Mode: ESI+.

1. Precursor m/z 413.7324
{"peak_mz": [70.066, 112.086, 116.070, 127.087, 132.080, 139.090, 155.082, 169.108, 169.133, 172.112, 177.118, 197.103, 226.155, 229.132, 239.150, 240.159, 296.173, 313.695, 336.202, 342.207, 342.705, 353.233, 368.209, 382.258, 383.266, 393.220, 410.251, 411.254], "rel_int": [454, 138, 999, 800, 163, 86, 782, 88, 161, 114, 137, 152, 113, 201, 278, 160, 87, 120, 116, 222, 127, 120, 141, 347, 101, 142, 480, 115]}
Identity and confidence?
Low-mass fragments fit 172.112 C12H14N+, 169.108 C7H13N4O+, 132.080 C9H10N+, 116.070 C5H10NO2+, 70.066 C4H8N+. No formula scored well. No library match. Observed at 3.6 min.

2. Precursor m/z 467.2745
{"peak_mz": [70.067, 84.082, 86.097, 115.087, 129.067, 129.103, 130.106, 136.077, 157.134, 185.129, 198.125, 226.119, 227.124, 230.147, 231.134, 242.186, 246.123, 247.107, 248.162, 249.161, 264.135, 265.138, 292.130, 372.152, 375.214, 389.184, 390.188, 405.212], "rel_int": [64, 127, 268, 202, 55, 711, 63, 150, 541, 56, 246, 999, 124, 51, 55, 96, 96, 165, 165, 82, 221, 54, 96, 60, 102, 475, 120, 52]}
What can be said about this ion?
Low-mass fragments fit 157.134 C8H17N2O+, 129.103 C6H13N2O+, 115.087 C5H11N2O+. No formula scored well. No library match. Observed at 3.6 min.

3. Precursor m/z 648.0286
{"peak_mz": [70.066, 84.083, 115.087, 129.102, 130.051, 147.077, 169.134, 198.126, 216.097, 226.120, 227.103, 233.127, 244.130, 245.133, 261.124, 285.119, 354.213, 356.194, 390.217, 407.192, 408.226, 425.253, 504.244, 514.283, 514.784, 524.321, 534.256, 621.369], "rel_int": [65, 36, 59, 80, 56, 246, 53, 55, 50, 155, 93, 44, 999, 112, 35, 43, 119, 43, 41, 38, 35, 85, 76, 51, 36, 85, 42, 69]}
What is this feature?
Low-mass fragments fit 169.134 C9H17N2O+, 130.051 C5H8NO3+, 115.087 C5H11N2O+. No formula scored well. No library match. Observed at 3.6 min.

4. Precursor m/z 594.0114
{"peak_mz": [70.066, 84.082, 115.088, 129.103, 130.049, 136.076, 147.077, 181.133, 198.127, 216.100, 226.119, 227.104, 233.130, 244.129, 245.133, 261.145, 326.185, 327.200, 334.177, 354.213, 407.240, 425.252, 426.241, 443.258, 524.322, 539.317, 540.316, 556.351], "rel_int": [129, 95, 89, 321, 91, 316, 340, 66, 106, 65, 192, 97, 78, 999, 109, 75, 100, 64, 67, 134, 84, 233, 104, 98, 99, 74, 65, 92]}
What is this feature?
Low-mass fragments fit 136.076 C8H10NO+, 129.103 C6H13N2O+. No formula scored well. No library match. Observed at 3.7 min.

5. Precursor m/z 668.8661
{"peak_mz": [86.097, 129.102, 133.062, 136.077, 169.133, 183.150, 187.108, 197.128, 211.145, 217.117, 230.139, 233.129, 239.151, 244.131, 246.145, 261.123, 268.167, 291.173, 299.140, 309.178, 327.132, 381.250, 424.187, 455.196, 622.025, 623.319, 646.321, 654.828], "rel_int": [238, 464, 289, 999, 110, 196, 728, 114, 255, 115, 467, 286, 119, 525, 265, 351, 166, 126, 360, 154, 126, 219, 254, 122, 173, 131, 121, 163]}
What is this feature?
Low-mass fragments fit 86.097 C5H12N+. No formula scored well. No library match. Observed at 3.7 min.

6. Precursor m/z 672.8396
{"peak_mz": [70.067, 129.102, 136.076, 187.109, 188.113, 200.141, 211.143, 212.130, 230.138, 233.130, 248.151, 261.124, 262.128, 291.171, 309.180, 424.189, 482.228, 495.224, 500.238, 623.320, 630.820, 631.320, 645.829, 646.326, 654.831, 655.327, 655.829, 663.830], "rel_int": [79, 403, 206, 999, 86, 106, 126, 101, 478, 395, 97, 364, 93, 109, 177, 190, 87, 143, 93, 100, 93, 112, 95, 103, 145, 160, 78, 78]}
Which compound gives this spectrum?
Neutral losses: H2O to 654.831. Low-mass fragments fit 136.076 C8H10NO+, 129.102 C6H13N2O+. No formula scored well. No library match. Observed at 3.7 min.

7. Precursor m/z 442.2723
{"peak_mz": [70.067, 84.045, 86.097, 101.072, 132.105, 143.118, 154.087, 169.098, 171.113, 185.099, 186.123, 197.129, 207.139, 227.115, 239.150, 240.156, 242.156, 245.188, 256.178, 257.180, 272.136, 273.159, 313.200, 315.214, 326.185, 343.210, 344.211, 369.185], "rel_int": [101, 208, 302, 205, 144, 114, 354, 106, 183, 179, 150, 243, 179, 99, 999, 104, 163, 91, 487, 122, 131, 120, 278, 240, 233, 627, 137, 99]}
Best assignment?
Low-mass fragments fit 154.087 C8H12NO2+, 143.118 C7H15N2O+, 86.097 C5H12N+, 84.045 C4H6NO+. No formula scored well. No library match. Observed at 3.7 min.

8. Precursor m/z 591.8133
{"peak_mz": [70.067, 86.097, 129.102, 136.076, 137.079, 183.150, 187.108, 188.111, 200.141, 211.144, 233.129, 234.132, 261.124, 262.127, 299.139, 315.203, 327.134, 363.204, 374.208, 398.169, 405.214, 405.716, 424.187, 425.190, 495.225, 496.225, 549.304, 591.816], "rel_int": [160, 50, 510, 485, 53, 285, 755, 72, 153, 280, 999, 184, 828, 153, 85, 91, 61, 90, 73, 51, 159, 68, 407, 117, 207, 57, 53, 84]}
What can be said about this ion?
Low-mass fragments fit 136.076 C8H10NO+, 129.102 C6H13N2O+, 86.097 C5H12N+. No formula scored well. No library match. Observed at 3.7 min.

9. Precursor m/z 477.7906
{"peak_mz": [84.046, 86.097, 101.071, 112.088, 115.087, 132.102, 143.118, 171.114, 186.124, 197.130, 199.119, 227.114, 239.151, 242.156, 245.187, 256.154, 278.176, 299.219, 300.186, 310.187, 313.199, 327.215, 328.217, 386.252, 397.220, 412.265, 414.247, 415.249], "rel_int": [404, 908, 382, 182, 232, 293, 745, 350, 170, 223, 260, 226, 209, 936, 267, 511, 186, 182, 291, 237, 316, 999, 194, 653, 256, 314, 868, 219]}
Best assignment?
Low-mass fragments fit 143.118 C7H15N2O+, 132.102 C6H14NO2+, 115.087 C5H11N2O+, 101.071 C4H9N2O+, 86.097 C5H12N+. No formula scored well. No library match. Observed at 3.7 min.

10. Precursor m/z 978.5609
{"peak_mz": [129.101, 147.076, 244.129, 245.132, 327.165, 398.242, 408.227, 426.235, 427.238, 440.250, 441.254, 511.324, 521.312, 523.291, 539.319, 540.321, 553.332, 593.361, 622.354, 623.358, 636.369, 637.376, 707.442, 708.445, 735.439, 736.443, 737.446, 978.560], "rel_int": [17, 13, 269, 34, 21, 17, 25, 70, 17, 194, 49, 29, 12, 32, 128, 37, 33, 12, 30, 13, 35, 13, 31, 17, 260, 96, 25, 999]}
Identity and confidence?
Best ion formula, uncertain: C45H76N11O13+. Confidence 0.55. Observed at 3.8 min.
Peak formulas, by exact mass: 147.076: C5H11N2O3+

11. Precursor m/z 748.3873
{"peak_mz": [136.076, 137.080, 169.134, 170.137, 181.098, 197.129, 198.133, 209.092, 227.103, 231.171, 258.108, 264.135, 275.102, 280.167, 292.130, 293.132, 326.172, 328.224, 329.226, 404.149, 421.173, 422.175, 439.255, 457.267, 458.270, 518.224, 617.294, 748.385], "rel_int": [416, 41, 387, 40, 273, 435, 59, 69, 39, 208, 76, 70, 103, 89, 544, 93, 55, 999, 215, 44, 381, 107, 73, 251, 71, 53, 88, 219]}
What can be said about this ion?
[M+H]+ of C35H53N7O11; a weak lead is CC(C)CC(NC(=O)C(NC(=O)C1CCCN1C(=O)C(CCC(=O)O)NC(=O)C(CCC(N)=O)NC(=O)C(N)Cc1ccc(O)cc1)C(C)C)C(=O)O or something close to it. Likely class: Carboxylic acids and derivatives. Confidence 0.52. Observed at 3.8 min.
Chance of each structure for C35H53N7O11 [M+H]+: CC(C)CC(NC(=O)C(NC(=O)C1CCCN1C(=O)C(CCC(=O)O)NC(=O)C(CCC(N)=O)NC(=O)C(N)Cc1ccc(O)cc1)C(C)C)C(=O)O, p=0.52; something else, p=0.48
Peak formulas, by exact mass: 136.076: C8H10NO+; 169.134: C9H17N2O+; 181.098: C9H13N2O2+; 197.129: C10H17N2O2+; 209.092: C10H13N2O3+; 231.171: C11H23N2O3+; 258.108: C10H16N3O5+; 264.135: C13H18N3O3+; 518.224: C24H32N5O8+; 748.385: C35H54N7O11+ (precursor)

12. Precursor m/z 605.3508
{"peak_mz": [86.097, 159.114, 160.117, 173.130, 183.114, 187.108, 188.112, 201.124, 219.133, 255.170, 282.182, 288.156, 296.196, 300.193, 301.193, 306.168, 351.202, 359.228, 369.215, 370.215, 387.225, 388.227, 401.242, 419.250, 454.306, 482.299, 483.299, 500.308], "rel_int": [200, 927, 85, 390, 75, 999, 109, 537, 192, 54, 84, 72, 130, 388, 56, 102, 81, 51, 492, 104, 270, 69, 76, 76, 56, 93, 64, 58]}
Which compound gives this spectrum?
[M+H]+ of C26H48N6O10; a weak lead is CC(C)CC(NC(=O)C(CO)NC(=O)C(CC(C)C)NC(=O)C(NC(=O)C(N)CO)C(C)C)C(=O)NC(CO)C(=O)O or something close to it. Confidence 0.51. Observed at 3.8 min.
Chance of each structure for C26H48N6O10 [M+H]+: CC(C)CC(NC(=O)C(CO)NC(=O)C(CC(C)C)NC(=O)C(NC(=O)C(N)CO)C(C)C)C(=O)NC(CO)C(=O)O, p=0.18; something else, p=0.82
Peak formulas, by exact mass: 86.097: C5H12N+; 187.108: C8H15N2O3+; 201.124: C9H17N2O3+; 219.133: C9H19N2O4+; 255.170: C13H23N2O3+; 282.182: C14H24N3O3+; 288.156: C12H22N3O5+; 296.196: C15H26N3O3+; 359.228: C16H31N4O5+; 401.242: C23H33N2O4+; 419.250: C18H35N4O7+; 482.299: C23H40N5O6+; 500.308: C23H42N5O7+

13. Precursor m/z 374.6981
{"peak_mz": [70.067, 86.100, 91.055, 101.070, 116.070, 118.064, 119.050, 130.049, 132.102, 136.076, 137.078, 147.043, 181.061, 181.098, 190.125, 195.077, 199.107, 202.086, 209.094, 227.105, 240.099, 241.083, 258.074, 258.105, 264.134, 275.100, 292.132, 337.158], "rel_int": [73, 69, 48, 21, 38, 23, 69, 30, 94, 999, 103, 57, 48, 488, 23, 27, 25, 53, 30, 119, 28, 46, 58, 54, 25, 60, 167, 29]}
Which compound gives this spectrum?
Low-mass fragments fit 136.076 C8H10NO+, 132.102 C6H14NO2+. No formula scored well. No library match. Observed at 3.8 min.

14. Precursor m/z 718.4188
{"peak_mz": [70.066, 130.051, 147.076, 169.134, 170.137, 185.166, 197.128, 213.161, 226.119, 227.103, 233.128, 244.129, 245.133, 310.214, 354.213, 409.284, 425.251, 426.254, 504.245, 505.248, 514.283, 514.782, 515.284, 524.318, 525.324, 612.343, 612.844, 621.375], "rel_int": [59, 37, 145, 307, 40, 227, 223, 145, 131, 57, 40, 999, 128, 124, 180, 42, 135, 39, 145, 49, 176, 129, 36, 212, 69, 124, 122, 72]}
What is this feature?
Low-mass fragments fit 169.134 C9H17N2O+, 147.076 C5H11N2O3+. No formula scored well. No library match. Observed at 3.8 min.

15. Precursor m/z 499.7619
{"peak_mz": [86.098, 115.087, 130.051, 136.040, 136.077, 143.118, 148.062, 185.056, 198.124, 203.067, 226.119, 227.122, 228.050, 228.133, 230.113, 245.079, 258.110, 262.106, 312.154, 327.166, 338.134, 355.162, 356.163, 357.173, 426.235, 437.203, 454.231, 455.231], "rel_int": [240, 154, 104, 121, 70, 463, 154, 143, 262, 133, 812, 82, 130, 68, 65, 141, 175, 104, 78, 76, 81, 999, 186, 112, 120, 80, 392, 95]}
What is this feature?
Low-mass fragments fit 143.118 C7H15N2O+, 130.051 C5H8NO3+, 115.087 C5H11N2O+. No formula scored well. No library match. Observed at 3.8 min.

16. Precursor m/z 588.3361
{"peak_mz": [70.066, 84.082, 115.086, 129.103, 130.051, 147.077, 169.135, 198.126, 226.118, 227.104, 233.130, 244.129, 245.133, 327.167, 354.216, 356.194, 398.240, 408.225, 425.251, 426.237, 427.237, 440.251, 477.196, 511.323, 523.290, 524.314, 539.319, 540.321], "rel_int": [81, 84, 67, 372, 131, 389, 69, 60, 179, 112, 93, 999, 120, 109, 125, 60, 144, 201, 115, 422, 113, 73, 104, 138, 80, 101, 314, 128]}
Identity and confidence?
Best ion formula, uncertain: C28H47N5NaO7+. Another ion of the same compound would help confirm this. Confidence 0.66. Observed at 3.9 min.
Peak formulas, by exact mass: 115.086: C5H11N2O+; 129.103: C6H13N2O+; 130.051: C5H8NO3+; 147.077: C5H11N2O3+; 198.126: C12H17NNa+; 226.118: C10H16N3O3+; 511.323: C27H44N4NaO4+

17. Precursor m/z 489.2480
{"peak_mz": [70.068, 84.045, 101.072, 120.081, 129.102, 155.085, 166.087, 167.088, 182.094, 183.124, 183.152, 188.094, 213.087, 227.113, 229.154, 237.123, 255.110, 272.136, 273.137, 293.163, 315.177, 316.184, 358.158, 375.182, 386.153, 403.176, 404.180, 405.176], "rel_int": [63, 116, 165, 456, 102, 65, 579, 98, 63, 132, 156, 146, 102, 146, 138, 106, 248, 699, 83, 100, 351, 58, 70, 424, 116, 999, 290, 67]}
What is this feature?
Low-mass fragments fit 166.087 C9H12NO2+, 155.085 C12H11+, 120.081 C8H10N+, 84.045 C4H6NO+. No formula scored well. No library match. Observed at 3.9 min.

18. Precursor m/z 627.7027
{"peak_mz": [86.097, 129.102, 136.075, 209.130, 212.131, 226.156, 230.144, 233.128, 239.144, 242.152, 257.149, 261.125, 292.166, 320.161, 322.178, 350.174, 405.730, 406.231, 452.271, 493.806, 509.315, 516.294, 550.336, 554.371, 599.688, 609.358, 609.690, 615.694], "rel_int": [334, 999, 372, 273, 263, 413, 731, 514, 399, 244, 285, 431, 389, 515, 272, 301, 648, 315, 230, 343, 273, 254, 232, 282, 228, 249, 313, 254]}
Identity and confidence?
Neutral losses: H2O to 609.690. Low-mass fragments fit 86.097 C5H12N+. No formula scored well. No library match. Observed at 3.9 min.

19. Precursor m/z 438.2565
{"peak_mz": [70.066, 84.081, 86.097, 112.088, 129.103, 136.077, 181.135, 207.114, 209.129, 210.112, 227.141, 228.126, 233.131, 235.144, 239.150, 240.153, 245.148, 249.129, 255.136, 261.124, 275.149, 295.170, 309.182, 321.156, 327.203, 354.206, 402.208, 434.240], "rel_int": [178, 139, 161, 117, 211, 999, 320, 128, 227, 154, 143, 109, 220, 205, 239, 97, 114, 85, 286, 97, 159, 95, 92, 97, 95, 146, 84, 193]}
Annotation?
Low-mass fragments fit 129.103 C6H13N2O+, 86.097 C5H12N+, 84.081 C5H10N+, 70.066 C4H8N+. No formula scored well. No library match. Observed at 3.9 min.

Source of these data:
Source given for the study: food metagenome
MS platform: maXis
Extract: ethanol
Material: food and beverage
Method: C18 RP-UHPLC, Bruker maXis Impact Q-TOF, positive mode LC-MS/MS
Study: Global Foodomics dataset 3500
